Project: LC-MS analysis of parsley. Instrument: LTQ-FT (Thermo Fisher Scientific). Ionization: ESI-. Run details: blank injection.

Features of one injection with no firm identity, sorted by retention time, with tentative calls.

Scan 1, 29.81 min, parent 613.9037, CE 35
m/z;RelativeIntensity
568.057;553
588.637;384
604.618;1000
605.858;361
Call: Likely inorganic or metal-containing ion. Confidence 0.65.

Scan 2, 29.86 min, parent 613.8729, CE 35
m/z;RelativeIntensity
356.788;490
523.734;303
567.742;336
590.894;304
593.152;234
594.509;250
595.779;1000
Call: Likely inorganic or metal-containing ion. Confidence 0.65. The spectrum may be mixed.

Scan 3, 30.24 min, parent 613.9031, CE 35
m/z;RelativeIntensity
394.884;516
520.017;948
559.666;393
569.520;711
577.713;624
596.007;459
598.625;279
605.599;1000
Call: Likely inorganic or metal-containing ion. Confidence 0.65.

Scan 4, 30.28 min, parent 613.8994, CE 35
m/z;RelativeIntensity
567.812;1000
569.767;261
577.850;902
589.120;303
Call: Likely inorganic or metal-containing ion. Confidence 0.65. The spectrum may be mixed.

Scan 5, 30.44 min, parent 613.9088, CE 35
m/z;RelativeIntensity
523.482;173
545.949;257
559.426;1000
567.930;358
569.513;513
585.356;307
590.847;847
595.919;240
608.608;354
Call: Likely inorganic or metal-containing ion. Confidence 0.65. The spectrum may be mixed.

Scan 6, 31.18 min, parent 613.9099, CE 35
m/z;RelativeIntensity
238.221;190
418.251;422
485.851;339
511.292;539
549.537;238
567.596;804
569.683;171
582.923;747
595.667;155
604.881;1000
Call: Likely inorganic or metal-containing ion. Confidence 0.65. The spectrum may be mixed.

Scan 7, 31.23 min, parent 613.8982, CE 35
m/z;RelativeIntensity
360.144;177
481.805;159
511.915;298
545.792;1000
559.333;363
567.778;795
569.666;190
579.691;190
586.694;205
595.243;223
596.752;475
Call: Likely inorganic or metal-containing ion. Confidence 0.65. The spectrum may be mixed.

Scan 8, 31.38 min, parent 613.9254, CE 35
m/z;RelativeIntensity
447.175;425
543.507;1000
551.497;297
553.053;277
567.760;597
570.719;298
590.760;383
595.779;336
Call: Likely inorganic or metal-containing ion. Confidence 0.65.

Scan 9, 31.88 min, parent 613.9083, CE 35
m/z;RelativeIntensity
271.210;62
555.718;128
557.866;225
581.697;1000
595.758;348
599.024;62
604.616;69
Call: Likely inorganic or metal-containing ion. Confidence 0.65.

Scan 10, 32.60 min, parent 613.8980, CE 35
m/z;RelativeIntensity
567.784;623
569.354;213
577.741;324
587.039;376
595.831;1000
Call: Likely inorganic or metal-containing ion. Confidence 0.65. The spectrum may be mixed.

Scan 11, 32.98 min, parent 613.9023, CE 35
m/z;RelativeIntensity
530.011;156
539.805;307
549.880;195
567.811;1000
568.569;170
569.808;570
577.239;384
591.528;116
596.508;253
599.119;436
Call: Likely inorganic or metal-containing ion. Confidence 0.65. The spectrum may be mixed.

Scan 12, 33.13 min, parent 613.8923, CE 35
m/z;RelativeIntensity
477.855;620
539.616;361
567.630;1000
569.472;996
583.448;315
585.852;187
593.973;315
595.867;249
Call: Likely inorganic or metal-containing ion. Confidence 0.65.

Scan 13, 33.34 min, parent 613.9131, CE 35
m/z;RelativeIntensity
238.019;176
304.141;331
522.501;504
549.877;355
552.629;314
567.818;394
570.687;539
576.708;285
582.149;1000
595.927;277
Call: Likely inorganic or metal-containing ion. Confidence 0.65. The spectrum may be mixed.

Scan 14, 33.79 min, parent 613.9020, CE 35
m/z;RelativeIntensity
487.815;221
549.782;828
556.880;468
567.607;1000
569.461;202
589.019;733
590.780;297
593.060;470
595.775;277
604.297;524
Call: Likely inorganic or metal-containing ion. Confidence 0.65. The spectrum may be mixed.

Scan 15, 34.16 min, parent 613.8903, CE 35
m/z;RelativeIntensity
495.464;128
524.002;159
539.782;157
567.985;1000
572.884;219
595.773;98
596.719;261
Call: Likely inorganic or metal-containing ion. Confidence 0.65. The spectrum may be mixed.

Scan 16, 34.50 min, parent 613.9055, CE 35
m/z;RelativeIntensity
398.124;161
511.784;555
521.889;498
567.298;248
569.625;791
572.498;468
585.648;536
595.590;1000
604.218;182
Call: Likely inorganic or metal-containing ion. Confidence 0.65. The spectrum may be mixed.

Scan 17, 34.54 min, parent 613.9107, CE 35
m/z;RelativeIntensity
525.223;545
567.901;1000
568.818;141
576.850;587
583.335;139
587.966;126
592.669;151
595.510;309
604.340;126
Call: Likely inorganic or metal-containing ion. Confidence 0.65. The spectrum may be mixed.

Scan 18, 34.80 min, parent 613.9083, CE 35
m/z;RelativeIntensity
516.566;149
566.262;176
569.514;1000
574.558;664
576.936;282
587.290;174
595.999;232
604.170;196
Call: Likely inorganic or metal-containing ion. Confidence 0.65. The spectrum may be mixed.

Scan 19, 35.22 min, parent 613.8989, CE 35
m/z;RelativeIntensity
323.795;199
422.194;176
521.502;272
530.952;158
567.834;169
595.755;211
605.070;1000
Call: Likely inorganic or metal-containing ion. Confidence 0.65.

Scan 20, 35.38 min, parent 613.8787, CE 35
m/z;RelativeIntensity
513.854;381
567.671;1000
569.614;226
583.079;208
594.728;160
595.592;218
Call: Likely inorganic or metal-containing ion. Confidence 0.65.

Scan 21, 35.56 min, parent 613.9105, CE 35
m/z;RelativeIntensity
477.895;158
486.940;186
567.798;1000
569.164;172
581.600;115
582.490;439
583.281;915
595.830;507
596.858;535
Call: Likely inorganic or metal-containing ion. Confidence 0.65. The spectrum may be mixed.

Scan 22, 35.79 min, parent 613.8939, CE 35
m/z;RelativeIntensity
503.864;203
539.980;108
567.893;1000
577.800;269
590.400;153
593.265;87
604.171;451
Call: Likely inorganic or metal-containing ion. Confidence 0.65. The spectrum may be mixed.

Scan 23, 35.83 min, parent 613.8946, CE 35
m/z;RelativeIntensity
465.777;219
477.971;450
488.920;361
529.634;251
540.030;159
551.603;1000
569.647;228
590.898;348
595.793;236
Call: Likely inorganic or metal-containing ion. Confidence 0.65.

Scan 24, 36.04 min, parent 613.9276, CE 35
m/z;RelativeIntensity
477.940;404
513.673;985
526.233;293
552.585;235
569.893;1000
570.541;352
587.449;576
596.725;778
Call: Likely inorganic or metal-containing ion. Confidence 0.65. The spectrum may be mixed.

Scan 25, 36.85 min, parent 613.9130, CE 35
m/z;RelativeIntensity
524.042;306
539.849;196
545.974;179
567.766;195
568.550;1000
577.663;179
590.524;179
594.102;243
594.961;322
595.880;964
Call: Likely inorganic or metal-containing ion. Confidence 0.65.
